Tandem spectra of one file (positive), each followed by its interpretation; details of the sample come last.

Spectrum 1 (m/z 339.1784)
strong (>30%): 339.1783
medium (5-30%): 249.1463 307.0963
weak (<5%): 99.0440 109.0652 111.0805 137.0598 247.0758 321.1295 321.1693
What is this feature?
Ion formula probably C16H28NaO6+. A better scan would help confirm this. (p = 0.70). Retention 195 s.
Annotated peaks: 339.1783 = precursor; 249.1463 = C13H22NaO3+ loss of C3H6O3; 137.0598 = C8H9O2+; 111.0805 = C7H11O+; 109.0652 = C7H9O+; 99.0440 = C5H7O2+

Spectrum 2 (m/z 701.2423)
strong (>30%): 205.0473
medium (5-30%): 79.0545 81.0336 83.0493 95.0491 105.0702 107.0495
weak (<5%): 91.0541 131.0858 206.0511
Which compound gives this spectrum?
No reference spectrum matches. Formula: undetermined. By mass alone: 107.0495 C7H7O+, 105.0702 C8H9+, 95.0491 C6H7O+, 83.0493 C5H7O+, 81.0336 C5H5O+, 79.0545 C6H7+. Retention 199 s.

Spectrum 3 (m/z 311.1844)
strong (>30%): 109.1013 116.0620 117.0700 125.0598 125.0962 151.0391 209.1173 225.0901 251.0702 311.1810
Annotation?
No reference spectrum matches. Formula: undetermined. By mass alone: 125.0598 C7H9O2+, 117.0700 C9H9+, 109.1013 C8H13+. Retention 199 s.

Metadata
Organism: Homo sapiens
Instrument: Q Exactive
Method: C18 RP-UHPLC Q Exactive positive
Extract: 90% ethanol
Material: feces
Swab type: S3
Study: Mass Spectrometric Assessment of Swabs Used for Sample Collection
Keywords: Swab, metabolomics, GNPS, feces
